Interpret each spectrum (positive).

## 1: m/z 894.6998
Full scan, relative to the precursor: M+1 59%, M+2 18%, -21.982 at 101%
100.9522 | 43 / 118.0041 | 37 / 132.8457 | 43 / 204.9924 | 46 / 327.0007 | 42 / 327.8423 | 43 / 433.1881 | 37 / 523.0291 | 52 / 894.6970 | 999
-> Ion formula probably C50H97NNaO10+. This ion alone may not settle the call. RT = 1340 s Collision energy 25.

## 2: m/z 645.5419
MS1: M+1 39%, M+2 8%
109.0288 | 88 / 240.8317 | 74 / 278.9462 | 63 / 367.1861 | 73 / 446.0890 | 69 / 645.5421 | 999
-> Ion formula probably C39H74NaO5+. This ion alone may not settle the call. RT = 1364 s Collision energy 25.

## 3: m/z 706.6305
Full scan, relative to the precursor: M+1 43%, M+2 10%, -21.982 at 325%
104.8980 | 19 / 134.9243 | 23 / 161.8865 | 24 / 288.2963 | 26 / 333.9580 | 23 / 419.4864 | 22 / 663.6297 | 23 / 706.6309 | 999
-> Ion formula C42H85NNaO5+; adduct and structure open. This ion alone may not settle the call. RT = 1367 s Collision energy 25.

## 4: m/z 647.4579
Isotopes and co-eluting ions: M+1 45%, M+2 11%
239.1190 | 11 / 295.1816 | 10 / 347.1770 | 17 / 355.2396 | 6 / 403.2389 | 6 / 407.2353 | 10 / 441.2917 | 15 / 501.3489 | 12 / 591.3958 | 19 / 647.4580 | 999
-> Ion C42H64O3P+, likely [M+H]+ of C42H63O3P; structure open. RT = 1398 s Collision energy 25.

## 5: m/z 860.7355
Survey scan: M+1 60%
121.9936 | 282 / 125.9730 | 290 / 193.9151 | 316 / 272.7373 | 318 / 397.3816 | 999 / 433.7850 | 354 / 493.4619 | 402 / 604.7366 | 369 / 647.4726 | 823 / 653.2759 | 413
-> Ion formula probably C53H98NO7+. This scan alone may not settle the call. RT = 1409 s Collision energy 25.

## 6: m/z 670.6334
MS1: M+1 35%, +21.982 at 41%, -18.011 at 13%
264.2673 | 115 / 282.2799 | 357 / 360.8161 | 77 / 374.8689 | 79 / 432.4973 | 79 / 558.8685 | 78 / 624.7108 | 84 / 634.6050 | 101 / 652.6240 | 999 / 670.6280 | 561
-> Ion formula C41H84NO5+; adduct and structure open. This scan alone may not settle the call. RT = 1334 s Collision energy 25.

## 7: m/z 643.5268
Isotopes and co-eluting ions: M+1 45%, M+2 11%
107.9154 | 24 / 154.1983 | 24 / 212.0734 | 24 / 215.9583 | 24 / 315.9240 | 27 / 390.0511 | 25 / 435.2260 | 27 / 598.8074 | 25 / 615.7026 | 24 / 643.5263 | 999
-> Likely inorganic or metal-containing ion. Confidence 0.65. RT = 1301 s Collision energy 25.

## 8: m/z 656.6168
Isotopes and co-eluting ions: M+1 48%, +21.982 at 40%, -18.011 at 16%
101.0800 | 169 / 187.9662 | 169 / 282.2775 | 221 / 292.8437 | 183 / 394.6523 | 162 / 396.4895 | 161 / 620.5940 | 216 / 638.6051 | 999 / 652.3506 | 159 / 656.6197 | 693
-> Losses from the precursor: H2O to 638.6051, 2 H2O to 620.5940. Candidate ion formulas, none certain: C40H82NO5+ (score 0.87, explains 31%). Top candidate: [M+H]+ of C40H81NO5. Under C40H82NO5+: main product ions: 638.6051 C40H80NO4+, 620.5940 C40H78NO3+, 282.2775 C18H36NO+. RT = 1303 s Collision energy 25.

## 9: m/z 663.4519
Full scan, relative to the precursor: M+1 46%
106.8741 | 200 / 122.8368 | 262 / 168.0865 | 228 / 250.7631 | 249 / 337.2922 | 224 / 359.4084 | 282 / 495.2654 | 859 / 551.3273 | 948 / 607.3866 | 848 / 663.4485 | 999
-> Ion formula C42H64O4P+; adduct and structure open. This scan alone may not settle the call. RT = 1323 s Collision energy 25.

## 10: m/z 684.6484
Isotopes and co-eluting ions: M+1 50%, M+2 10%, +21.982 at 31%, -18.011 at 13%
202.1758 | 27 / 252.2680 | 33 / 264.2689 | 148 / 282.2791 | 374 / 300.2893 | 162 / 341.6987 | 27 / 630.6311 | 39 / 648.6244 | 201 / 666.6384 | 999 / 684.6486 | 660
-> Ion formula C42H86NO5+; adduct and structure open. RT = 1366 s Collision energy 25.

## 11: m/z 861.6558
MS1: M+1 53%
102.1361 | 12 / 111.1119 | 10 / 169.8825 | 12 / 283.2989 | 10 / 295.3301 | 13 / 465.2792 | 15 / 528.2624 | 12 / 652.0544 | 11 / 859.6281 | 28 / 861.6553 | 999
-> Ion formula probably C53H90NaO7+. This ion alone may not settle the call. RT = 1370 s Collision energy 25.

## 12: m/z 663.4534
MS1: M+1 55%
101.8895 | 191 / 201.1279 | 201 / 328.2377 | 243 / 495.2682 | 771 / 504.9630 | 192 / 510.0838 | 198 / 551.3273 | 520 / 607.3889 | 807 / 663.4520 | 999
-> Ion formula C42H64O4P+; adduct and structure open. This scan alone may not settle the call. RT = 1315 s Collision energy 25.

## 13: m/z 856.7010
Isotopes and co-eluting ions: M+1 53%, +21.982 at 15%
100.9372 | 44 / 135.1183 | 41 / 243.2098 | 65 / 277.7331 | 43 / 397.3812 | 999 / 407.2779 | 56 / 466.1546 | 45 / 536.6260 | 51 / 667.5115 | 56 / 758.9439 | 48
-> Tentatively CCCCCCC=CCC=CCCCCCCC(=O)OCC1OC(OC2CCC3(C)C(=CCC4C3CCC3(C)C(C(C)CCC(CC)C(C)C)CCC43)C2)C(O)C(O)C1O or a related isomer (C53H90O7, [M+NH4]+). Class: Steroids and steroid derivatives. This scan alone may not settle the call. Confidence 0.52. RT = 1378 s Collision energy 25.
Candidates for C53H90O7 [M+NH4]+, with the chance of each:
  CCCCCC=CCC=CCCCCCCCC(=O)OCC1OC(OC2CCC3(C)C(=CCC4C3CCC3(C)C(C(C)CCC(CC)C(C)C)CCC43)C2)C(O)C(O)C1O, p=30%
  CCCCCCC=CCC=CCCCCCCCC(=O)OCC1OC(OC2CCC3(C)C(=CCC4C3CCC3(C)C(C(C)CCC(C)C(C)C)CCC43)C2)C(O)C(O)C1O, p=10%
  CCCCCCC=CCC=CCCCCCCC(=O)OCC1OC(OC2CCC3(C)C(=CCC4C3CCC3(C)C(C(C)CCC(CC)C(C)C)CCC43)C2)C(O)C(O)C1O, p=9%
  CCCCCCCCCC=CCCCCCCCC(=O)OCC1OC(OC2CCC3(C)C(=CCC4C3CCC3(C)C(C(C)C=CC(C)C(C)C)CCC43)C2)C(O)C(O)C1O, p=5%
  CCCCCC=CCC=CCCCCCCCC(=O)OC1C(O)C(CO)OC(OC2CCC3(C)C(=CCC4C3CCC3(C)C(C(C)CCC(CC)C(C)C)CCC43)C2)C1O, p=5%
  other, p=41%
Assigned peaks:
  407.2779 = C24H39O5+
  397.3812 = C29H49+
  243.2098 = C18H27+

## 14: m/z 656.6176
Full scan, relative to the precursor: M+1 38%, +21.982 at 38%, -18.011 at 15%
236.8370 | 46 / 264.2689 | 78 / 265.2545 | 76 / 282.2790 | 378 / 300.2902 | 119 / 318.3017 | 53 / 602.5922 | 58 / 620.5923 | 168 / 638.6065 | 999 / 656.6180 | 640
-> Ion formula probably C40H82NO5+. This scan alone may not settle the call. Confidence 0.85. RT = 1296 s Collision energy 25.
Assigned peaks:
  656.6180 = C40H82NO5+ (precursor)
  638.6065 = C40H80NO4+ loss of H2O

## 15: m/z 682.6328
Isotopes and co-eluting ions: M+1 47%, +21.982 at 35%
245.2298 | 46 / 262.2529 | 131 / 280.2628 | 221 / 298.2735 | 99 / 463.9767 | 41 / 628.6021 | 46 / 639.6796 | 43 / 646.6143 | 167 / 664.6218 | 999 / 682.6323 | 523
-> Ion C42H84NO5+, likely [M+H]+ of C42H83NO5; structure open. Confidence 0.94. RT = 1330 s Collision energy 25.
Assigned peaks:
  682.6323 = C42H84NO5+ (precursor)
  664.6218 = C42H82NO4+ loss of H2O
  298.2735 = C18H36NO2+
  280.2628 = C18H34NO+

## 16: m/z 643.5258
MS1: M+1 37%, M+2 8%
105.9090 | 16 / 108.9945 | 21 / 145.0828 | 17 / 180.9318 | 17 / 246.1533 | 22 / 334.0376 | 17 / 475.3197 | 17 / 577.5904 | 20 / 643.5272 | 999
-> Ion formula probably C39H72NaO5+. This scan alone may not settle the call. RT = 1309 s Collision energy 25.

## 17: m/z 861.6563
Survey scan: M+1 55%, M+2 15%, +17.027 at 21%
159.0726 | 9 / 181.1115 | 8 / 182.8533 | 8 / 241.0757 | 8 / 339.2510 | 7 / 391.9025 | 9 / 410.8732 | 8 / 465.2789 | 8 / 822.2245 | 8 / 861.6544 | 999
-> Ion formula C53H90NaO7+; adduct and structure open. This ion alone may not settle the call. RT = 1379 s Collision energy 25.

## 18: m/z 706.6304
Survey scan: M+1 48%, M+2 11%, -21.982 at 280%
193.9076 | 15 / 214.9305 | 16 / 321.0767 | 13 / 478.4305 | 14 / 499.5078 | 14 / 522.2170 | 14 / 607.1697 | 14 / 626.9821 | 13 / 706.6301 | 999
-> Ion formula C42H85NNaO5+; adduct and structure open. This ion alone may not settle the call. RT = 1363 s Collision energy 25.

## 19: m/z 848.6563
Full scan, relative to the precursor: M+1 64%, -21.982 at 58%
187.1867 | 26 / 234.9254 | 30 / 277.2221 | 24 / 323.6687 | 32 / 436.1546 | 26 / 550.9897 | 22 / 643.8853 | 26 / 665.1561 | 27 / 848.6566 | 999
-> Ion formula probably C48H91NNaO9+. This ion alone may not settle the call. RT = 1288 s Collision energy 25.

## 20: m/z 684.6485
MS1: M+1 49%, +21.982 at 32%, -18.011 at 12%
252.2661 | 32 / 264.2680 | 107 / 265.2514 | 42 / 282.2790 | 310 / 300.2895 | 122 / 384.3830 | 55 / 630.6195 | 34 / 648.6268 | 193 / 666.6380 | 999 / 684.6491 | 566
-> A weak lead: Cer 42:0;O4, C42H85NO5, [M+H]+. Confidence 0.56. RT = 1358 s Collision energy 25.
Assigned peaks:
  684.6491 = C42H86NO5+ (precursor)
  666.6380 = C42H84NO4+ loss of H2O
  648.6268 = C42H82NO3+ loss of 2 H2O
  265.2514 = C18H33O+
  264.2680 = C18H34N+

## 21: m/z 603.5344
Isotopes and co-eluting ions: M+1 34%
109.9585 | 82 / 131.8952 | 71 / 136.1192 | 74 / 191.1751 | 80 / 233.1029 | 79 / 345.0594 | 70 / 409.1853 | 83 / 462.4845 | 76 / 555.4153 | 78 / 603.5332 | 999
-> Ion formula probably C39H71O4+. This scan alone may not settle the call. RT = 1313 s Collision energy 25.

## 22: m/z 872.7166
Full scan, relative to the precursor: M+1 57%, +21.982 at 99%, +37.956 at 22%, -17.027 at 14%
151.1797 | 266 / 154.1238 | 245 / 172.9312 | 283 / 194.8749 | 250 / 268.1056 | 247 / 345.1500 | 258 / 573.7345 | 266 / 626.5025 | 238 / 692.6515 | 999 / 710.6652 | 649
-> Ion C50H98NO10+, likely [M+H]+ of C50H97NO10; structure open. RT = 1338 s Collision energy 25.

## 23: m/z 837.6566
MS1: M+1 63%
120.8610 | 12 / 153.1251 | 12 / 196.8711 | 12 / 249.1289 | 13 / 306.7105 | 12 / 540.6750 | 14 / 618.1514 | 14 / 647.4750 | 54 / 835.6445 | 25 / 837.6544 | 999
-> Ion formula probably C51H90NaO7+. This ion alone may not settle the call. RT = 1408 s Collision energy 25.

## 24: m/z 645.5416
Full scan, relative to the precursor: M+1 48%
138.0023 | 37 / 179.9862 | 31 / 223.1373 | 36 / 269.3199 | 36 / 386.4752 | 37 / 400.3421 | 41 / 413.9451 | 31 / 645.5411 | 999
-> Ion formula probably C39H74NaO5+. This ion alone may not settle the call. RT = 1360 s Collision energy 25.

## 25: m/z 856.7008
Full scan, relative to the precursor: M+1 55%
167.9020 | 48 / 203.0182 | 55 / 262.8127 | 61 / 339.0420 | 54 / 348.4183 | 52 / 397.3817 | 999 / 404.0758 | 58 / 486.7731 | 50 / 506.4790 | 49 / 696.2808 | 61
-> Tentatively CCCCCC=CCC=CCCCCCCCC(=O)OCC1OC(OC2CCC3(C)C(=CCC4C3CCC3(C)C(C(C)CCC(CC)C(C)C)CCC43)C2)C(O)C(O)C1O or a related isomer (C53H90O7, [M+NH4]+). Confidence 0.52. RT = 1371 s Collision energy 25.
Candidates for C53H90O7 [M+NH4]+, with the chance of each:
  CCCCCC=CCC=CCCCCCCCC(=O)OCC1OC(OC2CCC3(C)C(=CCC4C3CCC3(C)C(C(C)CCC(CC)C(C)C)CCC43)C2)C(O)C(O)C1O, p=16%
  CCCCCCCCCC=CCCCCCCCC(=O)OCC1OC(OC2CCC3(C)C(=CCC4C3CCC3(C)C(C(C)C=CC(C)C(C)C)CCC43)C2)C(O)C(O)C1O, p=9%
  CCCCCCC=CCC=CCCCCCCC(=O)OCC1OC(OC2CCC3(C)C(=CCC4C3CCC3(C)C(C(C)CCC(CC)C(C)C)CCC43)C2)C(O)C(O)C1O, p=7%
  CCCCCCC=CCC=CCCCCCCCC(=O)OCC1OC(OC2CCC3(C)C(=CCC4C3CCC3(C)C(C(C)CCC(C)C(C)C)CCC43)C2)C(O)C(O)C1O, p=6%
  other, p=62%
Assigned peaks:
  397.3817 = C29H49+
  203.0182 = C7H7O7+

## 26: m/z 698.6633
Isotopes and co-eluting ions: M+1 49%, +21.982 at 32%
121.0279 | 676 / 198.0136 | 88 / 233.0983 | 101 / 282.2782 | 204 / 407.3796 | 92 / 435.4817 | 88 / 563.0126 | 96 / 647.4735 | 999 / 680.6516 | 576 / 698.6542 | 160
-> Ion formula C43H88NO5+; adduct and structure open. Class: Sphingolipids. This scan alone may not settle the call. Confidence 0.97. RT = 1399 s Collision energy 25.
Assigned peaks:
  698.6542 = C43H88NO5+ (precursor)
  680.6516 = C43H86NO4+ loss of H2O
  282.2782 = C18H36NO+
  121.0279 = C7H5O2+

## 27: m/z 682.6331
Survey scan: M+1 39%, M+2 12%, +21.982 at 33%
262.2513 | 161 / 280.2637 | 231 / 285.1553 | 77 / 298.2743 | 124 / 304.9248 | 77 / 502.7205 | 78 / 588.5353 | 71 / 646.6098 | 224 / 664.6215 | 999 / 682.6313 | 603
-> Ion C42H84NO5+, likely [M+H]+ of C42H83NO5; structure open. Class: Sphingolipids. This scan alone may not settle the call. Confidence 0.93. RT = 1337 s Collision energy 25.
Assigned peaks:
  682.6313 = C42H84NO5+ (precursor)
  664.6215 = C42H82NO4+ loss of H2O
  646.6098 = C42H80NO3+ loss of 2 H2O
  262.2513 = C18H32N+

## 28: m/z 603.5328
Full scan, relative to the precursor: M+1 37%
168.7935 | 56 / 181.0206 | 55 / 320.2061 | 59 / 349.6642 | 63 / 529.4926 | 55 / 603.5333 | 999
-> Ion formula probably C39H71O4+. This scan alone may not settle the call. RT = 1310 s Collision energy 25.

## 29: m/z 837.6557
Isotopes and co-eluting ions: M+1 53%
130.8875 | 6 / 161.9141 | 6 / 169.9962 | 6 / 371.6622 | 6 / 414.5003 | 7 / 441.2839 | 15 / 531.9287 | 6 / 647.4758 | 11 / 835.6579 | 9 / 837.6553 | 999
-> Ion formula probably C51H90NaO7+. This ion alone may not settle the call. RT = 1410 s Collision energy 25.

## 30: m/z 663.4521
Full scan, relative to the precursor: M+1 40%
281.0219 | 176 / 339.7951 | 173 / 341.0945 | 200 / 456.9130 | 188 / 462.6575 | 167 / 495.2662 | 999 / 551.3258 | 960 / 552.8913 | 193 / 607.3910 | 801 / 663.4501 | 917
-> Ion formula C42H64O4P+; adduct and structure open. This scan alone may not settle the call. RT = 1286 s Collision energy 25.

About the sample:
Organism: Hevea collina
Instrument: Thermo LTQ XL
Method: positive mode, reversed phase C18
Material: latex
This injection: sample source: Latex; chromatography: Reversed phase; CERI L-column3 C18 Metal-Free column (100 x 2mm, 2µm); species: H. collina
Data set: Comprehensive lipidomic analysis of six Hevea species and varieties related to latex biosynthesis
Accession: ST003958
